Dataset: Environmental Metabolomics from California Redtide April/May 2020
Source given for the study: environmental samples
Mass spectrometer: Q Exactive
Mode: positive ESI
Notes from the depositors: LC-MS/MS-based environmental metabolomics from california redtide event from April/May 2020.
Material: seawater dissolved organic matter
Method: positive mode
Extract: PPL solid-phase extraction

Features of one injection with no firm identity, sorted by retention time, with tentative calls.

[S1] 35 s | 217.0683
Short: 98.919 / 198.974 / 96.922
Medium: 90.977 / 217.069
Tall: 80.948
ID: Likely inorganic or metal-containing ion.

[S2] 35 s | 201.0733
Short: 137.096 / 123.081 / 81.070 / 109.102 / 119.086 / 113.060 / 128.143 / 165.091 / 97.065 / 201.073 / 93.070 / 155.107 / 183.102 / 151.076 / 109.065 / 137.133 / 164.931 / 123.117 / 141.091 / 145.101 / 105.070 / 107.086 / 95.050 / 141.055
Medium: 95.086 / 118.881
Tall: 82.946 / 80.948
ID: Tentative composition C7H14NaO5+. The call may need more than this one scan. Some main peaks are unassigned, so the spectrum may be mixed.

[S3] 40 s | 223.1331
Short: 177.091 [C11H13O2+] / 205.122 / 149.096 / 165.091
Medium: 223.130
Tall: 123.081 / 164.920 / 101.060 [C5H9O2+]
ID: Likely formula C13H18O3 ([M+H]+, ion C13H19O3+).

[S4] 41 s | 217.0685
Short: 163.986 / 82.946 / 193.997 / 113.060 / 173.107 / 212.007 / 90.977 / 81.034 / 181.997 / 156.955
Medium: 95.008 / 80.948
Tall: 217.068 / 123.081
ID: Tentative composition C7H14NaO6+. A better scan would help confirm this.

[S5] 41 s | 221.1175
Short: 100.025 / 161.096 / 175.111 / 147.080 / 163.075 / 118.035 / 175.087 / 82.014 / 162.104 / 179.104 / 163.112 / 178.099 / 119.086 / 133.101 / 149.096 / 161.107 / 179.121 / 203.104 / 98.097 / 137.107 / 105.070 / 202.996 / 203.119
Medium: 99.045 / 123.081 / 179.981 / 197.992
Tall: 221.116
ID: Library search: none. No confident formula. Precursor loses CH2O2 to 175.111. By mass alone: 163.112 C11H15O+, 147.080 C10H11O+, 119.086 C9H11+, 99.045 C5H7O2+.

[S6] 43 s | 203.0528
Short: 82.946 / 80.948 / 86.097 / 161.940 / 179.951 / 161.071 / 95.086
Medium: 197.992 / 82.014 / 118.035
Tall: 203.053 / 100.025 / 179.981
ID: Tentative composition C6H12NaO6+. A better scan would help confirm this. Some main peaks are unassigned, so the spectrum may be mixed.

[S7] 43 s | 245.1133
Short: 209.092 [C10H13N2O3+] / 137.071 [C7H9N2O+] / 80.948 / 123.081 / 199.107 [C9H15N2O3+] / 227.103 [C10H15N2O4+] / 82.945 / 197.092 [C9H13N2O3+] / 150.079 / 184.085 / 151.087 [C8H11N2O+] / 187.112 / 163.087 [C9H11N2O+] / 170.081 [C8H12NO3+ from *C1=C(OC)C(=N)CC(O)(CO)C1] / 226.891 / 120.081 / 198.926 / 86.097 / 180.982 / 221.942 / 128.019 / 168.089 / 181.098
Medium: 186.100 / 230.090 [C9H14N2O5+•]
Tall: 245.114 [precursor]
ID: Likely Palythine, COC1=C(NCC(=O)O)CC(O)(CO)CC1=N (C10H16N2O5, [M+H]+). Class: Carboxylic acids and derivatives.
Ranked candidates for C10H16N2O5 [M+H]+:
0.78 Palythine, COC1=C(NCC(=O)O)CC(O)(CO)CC1=N
0.22 not listed

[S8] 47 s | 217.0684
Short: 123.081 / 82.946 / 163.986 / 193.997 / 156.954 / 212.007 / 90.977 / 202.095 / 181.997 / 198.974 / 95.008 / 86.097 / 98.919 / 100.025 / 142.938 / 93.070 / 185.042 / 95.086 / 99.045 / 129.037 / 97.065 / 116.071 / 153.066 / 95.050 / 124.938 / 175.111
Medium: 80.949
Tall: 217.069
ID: Tentative composition C7H14NaO6+. A better scan would help confirm this.

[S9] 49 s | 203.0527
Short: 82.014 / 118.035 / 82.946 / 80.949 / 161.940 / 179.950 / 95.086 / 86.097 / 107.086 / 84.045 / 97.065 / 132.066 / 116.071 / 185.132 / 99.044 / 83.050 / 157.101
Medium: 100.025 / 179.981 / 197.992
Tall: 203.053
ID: Tentative composition C6H12NaO6+. A better scan would help confirm this.

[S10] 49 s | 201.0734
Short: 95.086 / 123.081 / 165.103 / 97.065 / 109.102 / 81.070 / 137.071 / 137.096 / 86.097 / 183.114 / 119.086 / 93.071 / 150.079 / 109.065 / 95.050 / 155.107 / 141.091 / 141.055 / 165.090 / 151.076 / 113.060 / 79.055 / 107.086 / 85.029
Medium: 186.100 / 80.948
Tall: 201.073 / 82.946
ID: Tentative composition C7H14NaO5+. The call may need more than this one scan.

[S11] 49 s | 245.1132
Short: 209.092 [C10H13N2O3+] / 137.071 [C7H9N2O+] / 80.947 / 199.108 [C9H15N2O3+] / 184.084 / 150.079 / 197.092 [C9H13N2O3+] / 151.087 [C8H11N2O+] / 227.102 [C10H15N2O4+] / 187.112 / 163.087 [C9H11N2O+] / 123.081 / 170.081 / 168.089 / 82.944 / 113.035 / 110.060
Medium: 186.100 / 230.090 [C9H14N2O5+•]
Tall: 245.115 [precursor]
ID: Likely Palythine, COC1=C(NCC(=O)O)CC(O)(CO)CC1=N (C10H16N2O5, [M+H]+). Class: Carboxylic acids and derivatives.
Ranked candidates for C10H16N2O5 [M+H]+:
0.79 Palythine, COC1=C(NCC(=O)O)CC(O)(CO)CC1=N
0.21 not listed

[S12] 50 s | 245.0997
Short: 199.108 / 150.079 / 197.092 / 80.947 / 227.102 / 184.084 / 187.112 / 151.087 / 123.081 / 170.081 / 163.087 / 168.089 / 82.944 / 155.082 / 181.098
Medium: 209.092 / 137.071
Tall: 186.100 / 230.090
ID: Tentative composition C9H18NaO6+. A better scan would help confirm this.

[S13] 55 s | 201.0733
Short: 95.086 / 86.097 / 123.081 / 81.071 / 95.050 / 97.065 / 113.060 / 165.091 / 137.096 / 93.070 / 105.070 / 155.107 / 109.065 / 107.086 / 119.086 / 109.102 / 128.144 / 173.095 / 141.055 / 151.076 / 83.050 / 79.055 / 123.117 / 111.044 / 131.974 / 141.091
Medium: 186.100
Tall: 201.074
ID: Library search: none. No confident formula.

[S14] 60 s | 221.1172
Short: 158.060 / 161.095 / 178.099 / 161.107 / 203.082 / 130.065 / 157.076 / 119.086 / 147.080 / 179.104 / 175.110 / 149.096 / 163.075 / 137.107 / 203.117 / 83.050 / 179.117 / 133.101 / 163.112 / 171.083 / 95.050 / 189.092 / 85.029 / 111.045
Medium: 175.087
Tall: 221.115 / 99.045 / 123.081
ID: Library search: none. Tentative formulas, best first: C13H17O3+ (50% of fragment height). By mass alone: 99.045 C5H7O2+.

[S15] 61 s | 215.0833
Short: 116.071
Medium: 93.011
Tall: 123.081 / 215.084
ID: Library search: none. Tentative formulas, best first: C11H16ClO2+ (85% of fragment height).

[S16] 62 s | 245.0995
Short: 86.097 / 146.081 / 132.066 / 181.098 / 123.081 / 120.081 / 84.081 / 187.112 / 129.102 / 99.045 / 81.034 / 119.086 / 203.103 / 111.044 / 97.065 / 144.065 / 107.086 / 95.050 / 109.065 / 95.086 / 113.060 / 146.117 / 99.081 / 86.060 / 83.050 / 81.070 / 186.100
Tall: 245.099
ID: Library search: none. No confident formula. By mass alone: 129.102 C6H13N2O+, 120.081 C8H10N+, 119.086 C9H11+, 109.065 C7H9O+, 107.086 C8H11+, 99.081 C6H11O+, 95.086 C7H11+, 95.050 C6H7O+, 86.097 C5H12N+, 86.060 C4H8NO+, 84.081 C5H10N+, 83.050 C5H7O+, 81.070 C6H9+, 81.034 C5H5O+. Often a marker: 120.081 (phenylalanine immonium), 86.097 (leucine or isoleucine immonium), 84.081 (lysine or pipecolate immonium); isomers are possible.

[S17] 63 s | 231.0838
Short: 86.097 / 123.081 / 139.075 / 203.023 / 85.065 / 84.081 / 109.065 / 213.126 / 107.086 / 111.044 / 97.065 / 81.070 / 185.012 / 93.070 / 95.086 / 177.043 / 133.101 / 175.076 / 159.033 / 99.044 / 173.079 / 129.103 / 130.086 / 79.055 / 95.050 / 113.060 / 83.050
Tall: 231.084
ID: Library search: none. No confident formula. By mass alone: 107.086 C8H11+, 95.050 C6H7O+, 93.070 C7H9+, 85.065 C5H9O+, 84.081 C5H10N+, 81.070 C6H9+, 79.055 C6H7+. Often a marker: 84.081 (lysine or pipecolate immonium); isomers are possible.

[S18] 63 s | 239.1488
Short: 179.105 / 165.091 / 85.029 [C4H5O2+] / 75.045 [C3H7O2+] / 99.045 [C5H7O2+] / 165.065 / 101.060 [C5H9O2+] / 161.095 / 177.113 [C8H17O4+] / 181.086 / 103.039 [C4H7O3+] / 193.122 / 125.060 / 119.086 / 95.086 / 83.050 / 111.044 / 178.087 / 107.086 / 151.096
Medium: 117.055 [C5H9O3+] / 137.096 / 139.075 [C8H11O2+] / 221.115 / 179.087
Tall: 89.060 [C4H9O2+] / 123.081 / 133.086
ID: Tentatively pentaethylene glycol, OCCOCCOCCOCCOCCO (C10H22O6, [M+H]+).
Ranked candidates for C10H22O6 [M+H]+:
0.59 pentaethylene glycol, OCCOCCOCCOCCOCCO
0.41 not listed

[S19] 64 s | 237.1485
Short: 237.150 [precursor] / 146.060 / 179.107 [C11H15O2+] / 193.122 / 137.096 / 219.113 / 179.070 / 99.044 / 120.081 / 219.139 / 177.090
Medium: 97.065 [C6H9O+] / 123.081
Tall: 115.076 [C6H11O2+]
ID: Likely formula C14H20O3 ([M+H]+, ion C14H21O3+).
